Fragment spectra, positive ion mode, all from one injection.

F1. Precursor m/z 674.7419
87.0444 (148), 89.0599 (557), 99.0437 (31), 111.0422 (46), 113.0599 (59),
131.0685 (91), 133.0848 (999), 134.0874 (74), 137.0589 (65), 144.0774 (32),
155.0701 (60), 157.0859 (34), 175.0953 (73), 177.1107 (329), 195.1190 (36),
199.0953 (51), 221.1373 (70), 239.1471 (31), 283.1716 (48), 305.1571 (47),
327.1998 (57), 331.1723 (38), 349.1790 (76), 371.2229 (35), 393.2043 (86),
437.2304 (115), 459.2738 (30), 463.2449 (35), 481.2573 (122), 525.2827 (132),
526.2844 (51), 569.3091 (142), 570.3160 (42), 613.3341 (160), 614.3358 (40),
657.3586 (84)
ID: By mass alone: 89.0599 C4H9O2+, 87.0444 C4H7O2+. Retention time: 291 s.

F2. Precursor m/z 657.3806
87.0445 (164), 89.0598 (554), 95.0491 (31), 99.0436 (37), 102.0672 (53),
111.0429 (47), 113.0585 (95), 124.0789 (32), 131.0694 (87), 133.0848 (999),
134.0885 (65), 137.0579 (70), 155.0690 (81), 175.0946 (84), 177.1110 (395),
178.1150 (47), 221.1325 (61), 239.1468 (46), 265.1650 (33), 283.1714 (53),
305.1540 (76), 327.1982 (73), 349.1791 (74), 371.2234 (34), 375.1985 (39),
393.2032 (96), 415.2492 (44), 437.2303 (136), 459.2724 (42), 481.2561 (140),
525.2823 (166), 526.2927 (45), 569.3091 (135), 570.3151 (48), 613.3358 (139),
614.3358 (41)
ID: By mass alone: 89.0598 C4H9O2+, 87.0445 C4H7O2+. Retention time: 290 s.

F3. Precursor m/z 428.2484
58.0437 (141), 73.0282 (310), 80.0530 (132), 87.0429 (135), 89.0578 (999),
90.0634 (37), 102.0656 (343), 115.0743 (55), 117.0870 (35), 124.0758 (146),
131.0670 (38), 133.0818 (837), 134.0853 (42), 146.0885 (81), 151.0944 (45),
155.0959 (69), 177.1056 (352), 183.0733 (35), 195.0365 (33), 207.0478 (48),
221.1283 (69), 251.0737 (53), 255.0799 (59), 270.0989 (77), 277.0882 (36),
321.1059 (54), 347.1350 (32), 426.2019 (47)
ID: By mass alone: 87.0429 C4H7O2+, 73.0282 C3H5O2+. Retention time: 258 s.

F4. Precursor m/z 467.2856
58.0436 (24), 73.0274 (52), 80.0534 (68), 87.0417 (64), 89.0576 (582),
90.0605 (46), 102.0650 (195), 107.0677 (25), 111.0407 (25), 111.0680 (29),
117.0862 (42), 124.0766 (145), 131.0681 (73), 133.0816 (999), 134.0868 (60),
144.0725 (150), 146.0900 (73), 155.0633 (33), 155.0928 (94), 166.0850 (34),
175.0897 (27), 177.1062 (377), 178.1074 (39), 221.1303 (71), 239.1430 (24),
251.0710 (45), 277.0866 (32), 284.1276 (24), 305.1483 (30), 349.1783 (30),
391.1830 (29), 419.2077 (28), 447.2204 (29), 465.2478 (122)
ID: By mass alone: 102.0650 C3H8N3O+, 73.0274 C3H5O2+. Retention time: 261 s.

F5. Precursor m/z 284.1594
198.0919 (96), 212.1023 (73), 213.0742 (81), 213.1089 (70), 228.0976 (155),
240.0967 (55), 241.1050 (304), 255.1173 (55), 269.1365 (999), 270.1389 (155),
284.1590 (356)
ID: Neutral losses: C4H8 to 228.0976. Tentative formulas, best first: C13H22N3O4+, score 0.13. Retention time: 299 s.

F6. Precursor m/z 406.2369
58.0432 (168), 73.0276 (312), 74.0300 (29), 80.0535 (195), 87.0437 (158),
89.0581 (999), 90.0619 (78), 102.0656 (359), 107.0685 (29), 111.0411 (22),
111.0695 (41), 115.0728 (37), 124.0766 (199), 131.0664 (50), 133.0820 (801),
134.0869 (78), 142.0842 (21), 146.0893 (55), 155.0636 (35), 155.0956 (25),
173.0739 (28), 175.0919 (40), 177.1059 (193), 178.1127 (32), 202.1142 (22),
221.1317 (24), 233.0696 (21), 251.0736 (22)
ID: By mass alone: 87.0437 C4H7O2+, 73.0276 C3H5O2+. Retention time: 255 s.

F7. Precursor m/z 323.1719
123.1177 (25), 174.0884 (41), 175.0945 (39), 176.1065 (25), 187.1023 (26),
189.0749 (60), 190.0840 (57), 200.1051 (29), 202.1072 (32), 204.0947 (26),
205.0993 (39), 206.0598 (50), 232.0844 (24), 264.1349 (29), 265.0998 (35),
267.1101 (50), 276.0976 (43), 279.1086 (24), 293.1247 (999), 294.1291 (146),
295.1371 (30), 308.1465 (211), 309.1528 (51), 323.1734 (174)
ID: Tentative formulas, best first: C14H27O8+, score 0.43. Retention time: 294 s.

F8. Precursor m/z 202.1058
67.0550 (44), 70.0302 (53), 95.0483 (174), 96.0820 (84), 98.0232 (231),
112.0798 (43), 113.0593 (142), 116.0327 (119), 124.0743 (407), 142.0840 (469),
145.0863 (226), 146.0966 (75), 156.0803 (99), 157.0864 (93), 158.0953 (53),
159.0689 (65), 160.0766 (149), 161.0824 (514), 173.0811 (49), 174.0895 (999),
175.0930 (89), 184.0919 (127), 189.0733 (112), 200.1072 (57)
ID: Neutral losses: C2H4O2 to 142.0840. Retention time: 290 s.

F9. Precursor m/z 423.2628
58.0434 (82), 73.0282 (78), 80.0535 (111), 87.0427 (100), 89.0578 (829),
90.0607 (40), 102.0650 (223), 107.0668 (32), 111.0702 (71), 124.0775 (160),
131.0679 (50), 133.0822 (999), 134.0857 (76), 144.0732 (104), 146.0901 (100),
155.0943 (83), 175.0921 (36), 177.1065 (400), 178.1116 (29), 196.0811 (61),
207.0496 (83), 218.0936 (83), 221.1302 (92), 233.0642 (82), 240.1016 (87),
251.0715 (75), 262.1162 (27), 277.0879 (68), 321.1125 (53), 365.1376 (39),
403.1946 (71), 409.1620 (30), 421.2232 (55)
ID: By mass alone: 124.0775 C7H10NO+, 102.0650 C3H8N3O+, 73.0282 C3H5O2+. Retention time: 255 s.

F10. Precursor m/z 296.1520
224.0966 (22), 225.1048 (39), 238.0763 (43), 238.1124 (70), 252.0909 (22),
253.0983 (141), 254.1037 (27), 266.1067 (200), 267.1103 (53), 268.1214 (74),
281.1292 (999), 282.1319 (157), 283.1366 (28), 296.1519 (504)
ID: No annotation. Retention time: 276 s.

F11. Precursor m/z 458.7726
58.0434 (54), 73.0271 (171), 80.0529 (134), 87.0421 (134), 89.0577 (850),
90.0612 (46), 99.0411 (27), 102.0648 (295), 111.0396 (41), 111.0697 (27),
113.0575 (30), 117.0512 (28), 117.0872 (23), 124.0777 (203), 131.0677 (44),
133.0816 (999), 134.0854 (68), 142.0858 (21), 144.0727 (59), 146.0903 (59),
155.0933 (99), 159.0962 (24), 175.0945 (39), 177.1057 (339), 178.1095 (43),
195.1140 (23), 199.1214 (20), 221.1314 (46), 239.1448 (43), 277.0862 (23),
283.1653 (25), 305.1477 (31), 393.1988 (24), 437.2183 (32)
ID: By mass alone: 124.0777 C7H10NO+, 73.0271 C3H5O2+. Retention time: 261 s.

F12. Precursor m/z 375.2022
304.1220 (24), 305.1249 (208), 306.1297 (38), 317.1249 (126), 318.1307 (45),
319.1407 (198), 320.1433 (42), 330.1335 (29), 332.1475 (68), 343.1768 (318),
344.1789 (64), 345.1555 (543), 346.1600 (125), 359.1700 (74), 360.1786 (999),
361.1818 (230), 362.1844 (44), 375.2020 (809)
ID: Neutral losses: CH4O to 343.1768, C4H8 to 319.1407. Tentative formulas, best first: C18H31O8+, score 0.82. If right, neutral C18H30O8, [M+H]+. Under C18H31O8+: peaks explained: 359.1700 C17H27O8+, 345.1555 C16H25O8+, 343.1768 C17H27O7+, 319.1407 C14H23O8+, 317.1249 C14H21O8+, 305.1249 C13H21O8+. Retention time: 293 s.

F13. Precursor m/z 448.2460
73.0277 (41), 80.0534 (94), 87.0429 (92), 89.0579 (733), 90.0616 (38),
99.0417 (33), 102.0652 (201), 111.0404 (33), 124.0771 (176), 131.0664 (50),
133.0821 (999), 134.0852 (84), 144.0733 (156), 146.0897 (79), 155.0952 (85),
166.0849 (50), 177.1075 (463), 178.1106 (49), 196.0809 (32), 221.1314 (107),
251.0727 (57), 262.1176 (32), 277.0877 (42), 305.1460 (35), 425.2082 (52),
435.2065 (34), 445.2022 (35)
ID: By mass alone: 102.0652 C3H8N3O+, 87.0429 C4H7O2+. Retention time: 256 s.

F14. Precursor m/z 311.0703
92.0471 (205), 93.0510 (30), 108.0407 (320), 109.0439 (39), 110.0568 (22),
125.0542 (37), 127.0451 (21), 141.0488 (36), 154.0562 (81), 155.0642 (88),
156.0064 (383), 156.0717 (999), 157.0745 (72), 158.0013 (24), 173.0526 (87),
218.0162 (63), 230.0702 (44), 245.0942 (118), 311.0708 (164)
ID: Tentative formulas, best first: C13H15N2O5S+, score 0.43. Retention time: 263 s.

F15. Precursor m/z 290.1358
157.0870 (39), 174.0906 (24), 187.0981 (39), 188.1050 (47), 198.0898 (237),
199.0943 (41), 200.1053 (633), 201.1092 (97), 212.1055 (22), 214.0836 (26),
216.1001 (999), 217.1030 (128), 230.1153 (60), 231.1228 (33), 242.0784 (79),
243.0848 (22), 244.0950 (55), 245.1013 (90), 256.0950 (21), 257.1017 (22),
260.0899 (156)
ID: Tentative formulas, best first: C11H20N3O6+, score 0.49. Retention time: 290 s.

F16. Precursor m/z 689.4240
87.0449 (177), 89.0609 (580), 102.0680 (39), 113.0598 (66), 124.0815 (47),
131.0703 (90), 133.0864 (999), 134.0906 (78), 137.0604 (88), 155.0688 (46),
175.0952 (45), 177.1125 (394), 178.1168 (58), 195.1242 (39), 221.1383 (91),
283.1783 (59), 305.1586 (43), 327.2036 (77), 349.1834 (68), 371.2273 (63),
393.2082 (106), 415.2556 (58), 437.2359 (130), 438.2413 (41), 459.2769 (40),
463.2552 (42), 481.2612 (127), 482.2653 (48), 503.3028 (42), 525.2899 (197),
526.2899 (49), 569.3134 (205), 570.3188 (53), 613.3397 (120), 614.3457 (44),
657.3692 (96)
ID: By mass alone: 89.0609 C4H9O2+, 87.0449 C4H7O2+. Retention time: 292 s.

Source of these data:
Source given for the study: food metagenome
Mass spectrometer: maXis
Preparation in this study: Standard ethanol extraction of liquid foods; C18 reversed-phase UHPLC on a Bruker maXis Impact, positive polarity data-dependent MS/MS.
Sample metadata: method: C18 RP-UHPLC, positive mode, maXis Impact; extract: ethanol
Dataset: GFOP - Food - Plate8 normalLQ
Keywords: Global FoodOmics, GFOP, food, beverage, liquid, metabolome
MassIVE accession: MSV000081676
